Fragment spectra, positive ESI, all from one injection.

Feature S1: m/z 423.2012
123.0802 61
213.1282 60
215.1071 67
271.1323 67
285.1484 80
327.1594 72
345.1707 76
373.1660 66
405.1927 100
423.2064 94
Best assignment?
C22H31O8+; most likely C22H30O8 as [M+H]+. No structure assigned. (p = 0.92). tR 458 s.

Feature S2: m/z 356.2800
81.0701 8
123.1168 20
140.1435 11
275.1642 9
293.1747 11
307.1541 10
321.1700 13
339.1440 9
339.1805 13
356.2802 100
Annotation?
The ion is C20H38NO4+. A better scan would help confirm this. tR 459 s.

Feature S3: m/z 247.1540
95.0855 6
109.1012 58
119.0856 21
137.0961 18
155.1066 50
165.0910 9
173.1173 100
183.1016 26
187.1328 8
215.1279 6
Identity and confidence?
[M+H]+ of C12H22O5; a weak lead is dimethyl 2-hydroxydecanedioate, COC(=O)CCCCCCCC(O)C(=O)OC or something close to it. (p = 0.51). tR 462 s.
Possible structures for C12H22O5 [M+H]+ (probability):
  0.35 dimethyl 2-hydroxydecanedioate, COC(=O)CCCCCCCC(O)C(=O)OC
  0.65 other

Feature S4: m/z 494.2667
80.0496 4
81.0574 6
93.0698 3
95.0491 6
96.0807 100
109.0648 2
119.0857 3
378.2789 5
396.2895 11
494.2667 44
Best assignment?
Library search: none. Ranked ion formulas (unconfirmed): C26H41NO6P+ (score 0.87, explains 91%). The first would be C26H40NO6P as [M+H]+. Losses from the precursor: H3PO4 to 396.2895. Small ions: 96.0807 C6H10N+, 95.0491 C6H7O+. tR 464 s.

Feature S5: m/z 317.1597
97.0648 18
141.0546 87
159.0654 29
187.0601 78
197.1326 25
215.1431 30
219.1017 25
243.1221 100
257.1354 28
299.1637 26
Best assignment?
Ion formula probably C15H25O7+. (p = 0.52). tR 465 s.

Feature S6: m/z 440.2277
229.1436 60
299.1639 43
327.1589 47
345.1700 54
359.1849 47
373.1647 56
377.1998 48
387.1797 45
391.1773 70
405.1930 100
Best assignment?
C22H34NO8+; most likely C22H30O8 as [M+NH4]+. No structure assigned. (p = 0.95). tR 466 s.

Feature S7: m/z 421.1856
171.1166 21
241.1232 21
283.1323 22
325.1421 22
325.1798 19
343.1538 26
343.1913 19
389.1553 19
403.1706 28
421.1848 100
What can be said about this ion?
C22H29O8+; most likely C22H28O8 as [M+H]+. No structure assigned. (p = 0.86). tR 466 s.

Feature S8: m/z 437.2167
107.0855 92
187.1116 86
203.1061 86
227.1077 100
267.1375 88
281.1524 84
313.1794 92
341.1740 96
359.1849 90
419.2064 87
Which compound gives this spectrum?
Ion formula probably C23H33O8+. (p = 0.72). tR 467 s.

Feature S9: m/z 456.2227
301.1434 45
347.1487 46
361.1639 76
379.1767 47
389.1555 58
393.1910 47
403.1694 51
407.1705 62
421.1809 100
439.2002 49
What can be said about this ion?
C22H34NO9+; most likely C22H30O9 as [M+NH4]+. No structure assigned. (p = 0.94). tR 468 s.

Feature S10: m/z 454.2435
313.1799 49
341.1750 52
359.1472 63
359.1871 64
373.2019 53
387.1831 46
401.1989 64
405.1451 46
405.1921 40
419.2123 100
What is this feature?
C23H36NO8+; most likely C23H32O8 as [M+NH4]+. No structure assigned. tR 468 s.

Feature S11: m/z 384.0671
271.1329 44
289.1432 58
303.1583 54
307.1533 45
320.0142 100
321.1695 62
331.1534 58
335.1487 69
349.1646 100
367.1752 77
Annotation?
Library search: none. No formula scored well. tR 469 s.

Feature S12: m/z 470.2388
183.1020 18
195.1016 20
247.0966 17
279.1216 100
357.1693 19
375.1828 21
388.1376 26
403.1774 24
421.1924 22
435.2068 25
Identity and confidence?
Ion formula probably C23H36NO9+. (p = 0.81). tR 472 s.

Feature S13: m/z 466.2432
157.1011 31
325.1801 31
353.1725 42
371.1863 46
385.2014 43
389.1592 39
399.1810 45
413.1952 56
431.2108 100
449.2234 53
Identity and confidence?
C24H36NO8+; most likely C24H32O8 as [M+NH4]+. No structure assigned. (p = 0.94). tR 473 s.

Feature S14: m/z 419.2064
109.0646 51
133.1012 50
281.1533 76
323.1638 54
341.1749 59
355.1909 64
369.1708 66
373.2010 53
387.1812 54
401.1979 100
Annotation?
The ion is C23H31O7+. (p = 0.99). tR 475 s.

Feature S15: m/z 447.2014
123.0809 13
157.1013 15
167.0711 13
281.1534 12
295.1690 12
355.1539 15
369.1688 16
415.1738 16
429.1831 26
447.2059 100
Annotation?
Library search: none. No formula scored well. Losses from the precursor: CH4O to 415.1738. Small ions: 157.1013 C12H13+, 123.0809 C8H11O+. tR 476 s.

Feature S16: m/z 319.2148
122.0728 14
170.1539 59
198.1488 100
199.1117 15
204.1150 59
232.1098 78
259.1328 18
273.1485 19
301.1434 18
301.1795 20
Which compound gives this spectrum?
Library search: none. No formula scored well. Small ions: 170.1539 C10H20NO+. tR 485 s.

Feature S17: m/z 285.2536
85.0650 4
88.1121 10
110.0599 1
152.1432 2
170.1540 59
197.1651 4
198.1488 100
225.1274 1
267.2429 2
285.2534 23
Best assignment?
Tentatively N,N'-dipentylhexanediamide, CCCCCNC(=O)CCCCC(=O)NCCCCC (C16H32N2O2, [M+H]+). Likely class: Fatty Acyls. (p = 0.59). tR 489 s.
Possible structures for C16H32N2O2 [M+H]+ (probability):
  0.59 N,N'-dipentylhexanediamide, CCCCCNC(=O)CCCCC(=O)NCCCCC
  0.06 N,N'-bis(3-methylbutyl)hexanediamide, CC(C)CCNC(=O)CCCCC(=O)NCCC(C)C
  0.35 other

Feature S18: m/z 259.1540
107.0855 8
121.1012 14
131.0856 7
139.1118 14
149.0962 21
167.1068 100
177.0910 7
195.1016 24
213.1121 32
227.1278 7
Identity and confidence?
[M+H]+ of C13H22O5; a weak lead is dimethyl 4-oxoundecanedioate, COC(=O)CCCCCCC(=O)CCC(=O)OC or something close to it. (p = 0.51). tR 493 s.
Possible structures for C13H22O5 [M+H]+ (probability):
  0.14 dimethyl 4-oxoundecanedioate, COC(=O)CCCCCCC(=O)CCC(=O)OC
  0.86 other

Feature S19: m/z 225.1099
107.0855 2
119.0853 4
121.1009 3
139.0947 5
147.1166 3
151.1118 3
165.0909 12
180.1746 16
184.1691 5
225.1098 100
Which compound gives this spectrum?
Ion formula probably C10H18NaO4+. A better scan would help confirm this. tR 493 s.

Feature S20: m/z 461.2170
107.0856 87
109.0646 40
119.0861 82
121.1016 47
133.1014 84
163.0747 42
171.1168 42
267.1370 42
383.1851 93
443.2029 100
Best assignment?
Ion formula probably C25H33O8+. (p = 0.82). tR 500 s.

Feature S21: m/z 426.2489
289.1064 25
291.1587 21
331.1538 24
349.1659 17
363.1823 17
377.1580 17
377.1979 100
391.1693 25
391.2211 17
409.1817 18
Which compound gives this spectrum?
C22H36NO7+; most likely C22H32O7 as [M+NH4]+. No structure assigned. tR 509 s.

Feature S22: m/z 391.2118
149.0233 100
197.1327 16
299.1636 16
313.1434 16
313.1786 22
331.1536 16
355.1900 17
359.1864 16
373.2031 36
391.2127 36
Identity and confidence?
C22H31O6+; most likely C22H30O6 as [M+H]+. No structure assigned. (p = 0.85). tR 510 s.
Possible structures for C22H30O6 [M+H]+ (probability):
  0.16 Neoquassin, COC1=CC(C)C2CC3OC(O)CC4C(C)=C(OC)C(=O)C(C2(C)C1=O)C34C
  0.06 C=C1CC23CC1CCC2C1(C=O)CC(O)CC(C)(C(=O)OC)C1C3C(=O)OC
  0.06 C=C1CC23CC1C(O)CC2C1(C=O)CCCC(C)(C(=O)OC)C1C3C(=O)OC
  0.05 C=C1CC23CC1(O)CCC2C1(C=O)CCCC(C)(C(=O)OC)C1C3C(=O)OC
  0.67 other

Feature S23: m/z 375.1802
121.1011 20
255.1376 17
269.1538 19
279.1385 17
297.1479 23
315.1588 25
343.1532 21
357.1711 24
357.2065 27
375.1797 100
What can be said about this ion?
The ion is C21H27O6+. (p = 1.00). tR 514 s.

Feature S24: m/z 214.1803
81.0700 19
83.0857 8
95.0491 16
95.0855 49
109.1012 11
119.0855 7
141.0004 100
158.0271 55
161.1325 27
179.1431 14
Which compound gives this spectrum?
The ion is C12H24NO2+. Some main peaks are unassigned, so the spectrum may be mixed. tR 515 s.

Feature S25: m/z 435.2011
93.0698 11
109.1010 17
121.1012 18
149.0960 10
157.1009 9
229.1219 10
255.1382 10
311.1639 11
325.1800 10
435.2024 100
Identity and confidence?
Ion formula probably C23H31O8+. (p = 0.70). tR 516 s.

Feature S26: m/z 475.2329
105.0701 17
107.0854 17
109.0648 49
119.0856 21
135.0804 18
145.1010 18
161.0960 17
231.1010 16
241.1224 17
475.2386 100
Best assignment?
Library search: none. No formula scored well. Small ions: 145.1010 C11H13+, 119.0856 C9H11+, 109.0648 C7H9O+. tR 519 s.

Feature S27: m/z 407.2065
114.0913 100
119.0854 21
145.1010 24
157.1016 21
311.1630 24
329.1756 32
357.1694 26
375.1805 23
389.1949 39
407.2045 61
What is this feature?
C22H31O7+; most likely C22H30O7 as [M+H]+. No structure assigned. (p = 0.82). tR 521 s.

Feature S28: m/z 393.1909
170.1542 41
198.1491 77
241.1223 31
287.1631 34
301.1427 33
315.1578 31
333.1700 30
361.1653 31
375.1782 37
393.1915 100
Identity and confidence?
Ion formula probably C21H29O7+. (p = 0.89). tR 522 s.

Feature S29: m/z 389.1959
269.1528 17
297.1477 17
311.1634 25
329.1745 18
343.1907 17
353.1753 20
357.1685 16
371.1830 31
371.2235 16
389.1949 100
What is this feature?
The ion is C22H29O6+. (p = 1.00). tR 522 s.

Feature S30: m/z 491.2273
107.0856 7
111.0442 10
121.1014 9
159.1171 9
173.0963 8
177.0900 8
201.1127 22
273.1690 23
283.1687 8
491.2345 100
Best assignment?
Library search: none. No formula scored well. Small ions: 159.1171 C12H15+, 121.1014 C9H13+, 111.0442 C6H7O2+. tR 524 s.

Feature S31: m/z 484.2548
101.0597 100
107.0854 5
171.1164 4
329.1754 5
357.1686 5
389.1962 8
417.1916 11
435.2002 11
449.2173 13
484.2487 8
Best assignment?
Ion formula probably C24H38NO9+. This ion alone may not settle the call. (p = 0.53). tR 526 s.

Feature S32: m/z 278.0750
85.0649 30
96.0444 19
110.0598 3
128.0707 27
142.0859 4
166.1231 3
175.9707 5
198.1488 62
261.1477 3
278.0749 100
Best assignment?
Ion formula probably C11H21BrNO2+. (p = 0.55). tR 527 s.

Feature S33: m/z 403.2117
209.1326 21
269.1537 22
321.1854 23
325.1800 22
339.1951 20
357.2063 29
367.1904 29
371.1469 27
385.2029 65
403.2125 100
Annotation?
The ion is C23H31O6+. (p = 0.98). tR 530 s.

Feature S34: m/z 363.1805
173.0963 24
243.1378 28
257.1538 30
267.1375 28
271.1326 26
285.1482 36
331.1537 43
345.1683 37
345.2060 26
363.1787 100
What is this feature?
C20H27O6+; most likely C20H26O6 as [M+H]+. No structure assigned. (p = 0.85). tR 531 s.

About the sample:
Source given for the study: environmental samples
MS platform: Q Exactive
Sample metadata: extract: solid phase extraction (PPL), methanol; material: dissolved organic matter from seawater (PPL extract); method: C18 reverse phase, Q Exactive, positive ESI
Title: Lab ETNP 2017 and 2018
